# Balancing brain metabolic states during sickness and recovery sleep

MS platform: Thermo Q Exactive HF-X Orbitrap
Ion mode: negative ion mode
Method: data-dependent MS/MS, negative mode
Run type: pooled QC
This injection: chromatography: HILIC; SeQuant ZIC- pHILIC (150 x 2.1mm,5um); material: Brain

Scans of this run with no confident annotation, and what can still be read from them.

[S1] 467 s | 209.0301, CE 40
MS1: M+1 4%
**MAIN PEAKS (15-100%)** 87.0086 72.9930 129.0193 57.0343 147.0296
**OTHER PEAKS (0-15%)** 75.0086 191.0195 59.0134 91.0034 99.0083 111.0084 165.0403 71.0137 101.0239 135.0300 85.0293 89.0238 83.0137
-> [M-H]- of C6H10O8; best candidate, uncertain: Mucic acid, O=C(O)C(O)C(O)C(O)C(O)C(=O)O.
Candidates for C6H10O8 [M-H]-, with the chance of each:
0.59 Mucic acid, O=C(O)C(O)C(O)C(O)C(O)C(=O)O
0.05 2-hydroxy-2-(1,2,3-trihydroxypropyl)propanedioic acid, O=C(O)C(O)(C(=O)O)C(O)C(O)CO
0.36 other
Annotated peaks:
57.0343 C3H5O- loss of C3H4O7
59.0134 C2H3O2- loss of C4H6O6
71.0137 C3H3O2- loss of C3H6O6
72.9930 C2HO3- loss of C4H8O5
75.0086 C2H3O3- loss of C4H6O5
87.0086 C3H3O3- loss of C3H6O5
91.0034 C2H3O4- loss of C4H6O4
99.0083 C4H3O3- loss of C2H6O5
101.0239 C4H5O3- loss of C2H4O5
111.0084 C5H3O3- loss of CH6O5
129.0193 C5H5O4- loss of CH4O4
135.0300 C4H7O5- loss of C2H2O3
147.0296 C5H7O5- loss of CH2O3
165.0403 C5H9O6- loss of CO2
191.0195 C6H7O7- loss of H2O

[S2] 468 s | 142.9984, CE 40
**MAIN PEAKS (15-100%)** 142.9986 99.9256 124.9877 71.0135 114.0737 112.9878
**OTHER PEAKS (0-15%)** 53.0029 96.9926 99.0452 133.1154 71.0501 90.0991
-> The ion is C5H3O5-. The spectrum may be mixed.

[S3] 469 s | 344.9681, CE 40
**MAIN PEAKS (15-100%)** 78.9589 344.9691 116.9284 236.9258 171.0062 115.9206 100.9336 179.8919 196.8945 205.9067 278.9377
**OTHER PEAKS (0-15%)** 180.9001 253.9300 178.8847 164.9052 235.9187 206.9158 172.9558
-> Likely inorganic or metal-containing ion.

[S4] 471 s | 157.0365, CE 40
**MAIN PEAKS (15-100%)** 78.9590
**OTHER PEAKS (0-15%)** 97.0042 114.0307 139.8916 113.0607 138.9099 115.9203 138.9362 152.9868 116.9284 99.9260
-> The ion is C4H5N4O3-. The spectrum may be mixed.

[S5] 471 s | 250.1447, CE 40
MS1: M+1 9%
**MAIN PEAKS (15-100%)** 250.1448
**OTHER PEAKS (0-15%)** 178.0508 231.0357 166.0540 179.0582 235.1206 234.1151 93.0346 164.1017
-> Likely formula C14H21NO3 ([M-H]-, ion C14H20NO3-).
Annotated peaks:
93.0346 C6H5O- loss of C8H15NO2
178.0508 C9H8NO3- loss of C5H12
179.0582 C9H9NO3-•
235.1206 C13H17NO3-•
250.1448 C14H20NO3- precursor

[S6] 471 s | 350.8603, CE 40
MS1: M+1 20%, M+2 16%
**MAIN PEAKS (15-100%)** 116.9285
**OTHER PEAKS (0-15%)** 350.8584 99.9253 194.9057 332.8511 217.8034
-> Likely inorganic or metal-containing ion.

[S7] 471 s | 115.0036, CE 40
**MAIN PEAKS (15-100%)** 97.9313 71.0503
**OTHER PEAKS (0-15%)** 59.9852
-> Ion formula probably C4H3O4-. The spectrum may be mixed.

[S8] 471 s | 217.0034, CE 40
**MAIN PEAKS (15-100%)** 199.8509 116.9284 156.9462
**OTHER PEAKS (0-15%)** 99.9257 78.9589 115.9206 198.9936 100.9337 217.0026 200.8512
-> Likely inorganic or metal-containing ion. The spectrum may be mixed.

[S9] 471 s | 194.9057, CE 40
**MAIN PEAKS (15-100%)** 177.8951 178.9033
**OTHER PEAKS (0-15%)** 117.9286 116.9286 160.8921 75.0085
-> Likely inorganic or metal-containing ion.

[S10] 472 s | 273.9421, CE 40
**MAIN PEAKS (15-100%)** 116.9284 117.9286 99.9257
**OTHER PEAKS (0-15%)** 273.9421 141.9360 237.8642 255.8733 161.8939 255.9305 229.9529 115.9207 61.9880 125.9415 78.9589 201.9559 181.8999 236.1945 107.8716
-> Likely inorganic or metal-containing ion. The spectrum may be mixed.

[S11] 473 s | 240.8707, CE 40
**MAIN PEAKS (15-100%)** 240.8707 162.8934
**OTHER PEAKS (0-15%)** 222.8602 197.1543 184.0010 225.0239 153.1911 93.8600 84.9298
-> Likely inorganic or metal-containing ion.

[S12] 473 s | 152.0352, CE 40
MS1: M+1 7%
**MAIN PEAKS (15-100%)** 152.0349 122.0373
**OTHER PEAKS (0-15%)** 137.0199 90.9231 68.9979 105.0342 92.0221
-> Likely formula C7H7NO3 ([M-H]-, ion C7H6NO3-).

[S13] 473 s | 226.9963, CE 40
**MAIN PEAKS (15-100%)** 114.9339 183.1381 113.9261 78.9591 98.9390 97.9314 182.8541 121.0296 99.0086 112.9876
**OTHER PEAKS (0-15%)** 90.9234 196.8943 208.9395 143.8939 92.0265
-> Likely inorganic or metal-containing ion. The spectrum may be mixed.

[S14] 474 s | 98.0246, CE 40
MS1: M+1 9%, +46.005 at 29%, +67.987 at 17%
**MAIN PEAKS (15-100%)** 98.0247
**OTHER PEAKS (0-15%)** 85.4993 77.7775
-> The ion is C4H4NO2-. This scan alone may not settle the call.

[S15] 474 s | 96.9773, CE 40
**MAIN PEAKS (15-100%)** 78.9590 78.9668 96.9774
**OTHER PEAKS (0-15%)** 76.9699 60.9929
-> Likely inorganic or metal-containing ion. The spectrum may be mixed.

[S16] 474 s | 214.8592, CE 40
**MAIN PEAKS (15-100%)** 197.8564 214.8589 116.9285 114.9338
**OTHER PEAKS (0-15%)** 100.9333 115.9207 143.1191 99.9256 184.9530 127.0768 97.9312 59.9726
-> Not annotated.

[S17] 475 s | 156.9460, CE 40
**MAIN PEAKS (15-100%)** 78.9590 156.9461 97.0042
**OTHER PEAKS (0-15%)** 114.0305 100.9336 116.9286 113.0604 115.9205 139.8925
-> The ion is CH3O5P2-. This ion alone may not settle the call. The spectrum may be mixed.

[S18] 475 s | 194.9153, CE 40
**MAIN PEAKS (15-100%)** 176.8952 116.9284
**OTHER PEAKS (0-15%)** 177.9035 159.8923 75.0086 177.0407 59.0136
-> Likely inorganic or metal-containing ion. The spectrum may be mixed.

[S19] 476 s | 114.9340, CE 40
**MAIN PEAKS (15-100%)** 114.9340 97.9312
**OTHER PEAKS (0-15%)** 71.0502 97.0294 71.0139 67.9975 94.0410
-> Unassigned. The spectrum may be mixed.

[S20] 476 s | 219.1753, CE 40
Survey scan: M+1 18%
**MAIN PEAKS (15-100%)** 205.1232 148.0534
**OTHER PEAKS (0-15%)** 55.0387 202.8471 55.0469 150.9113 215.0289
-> Ion formula probably C15H23O-. Some main peaks are unassigned, so the spectrum may be mixed.

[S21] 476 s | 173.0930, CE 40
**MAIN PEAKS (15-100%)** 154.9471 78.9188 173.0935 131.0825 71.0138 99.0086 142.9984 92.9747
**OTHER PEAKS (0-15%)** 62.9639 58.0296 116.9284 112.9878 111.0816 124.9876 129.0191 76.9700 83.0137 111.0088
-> Likely formula C7H14N2O3 ([M-H]-, ion C7H13N2O3-). Some main peaks are unassigned, so the spectrum may be mixed. The spectrum may be mixed.

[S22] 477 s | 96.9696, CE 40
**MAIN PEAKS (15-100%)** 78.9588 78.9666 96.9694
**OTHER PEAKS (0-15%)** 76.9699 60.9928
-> Likely inorganic or metal-containing ion.

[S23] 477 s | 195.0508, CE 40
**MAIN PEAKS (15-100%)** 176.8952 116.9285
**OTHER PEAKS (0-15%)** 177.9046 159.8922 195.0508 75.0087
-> Ion formula probably C6H11O7-. Some main peaks are unassigned, so the spectrum may be mixed. The spectrum may be mixed.

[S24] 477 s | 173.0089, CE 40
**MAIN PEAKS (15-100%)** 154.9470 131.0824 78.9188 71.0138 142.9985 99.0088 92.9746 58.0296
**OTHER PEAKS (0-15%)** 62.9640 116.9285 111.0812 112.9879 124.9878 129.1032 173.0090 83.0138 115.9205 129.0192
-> The ion is C6H5O6-. This scan alone may not settle the call. Some main peaks are unassigned, so the spectrum may be mixed. The spectrum may be mixed.

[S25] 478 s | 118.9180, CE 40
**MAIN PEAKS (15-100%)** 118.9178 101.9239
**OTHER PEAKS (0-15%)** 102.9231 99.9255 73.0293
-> Likely inorganic or metal-containing ion. The spectrum may be mixed.
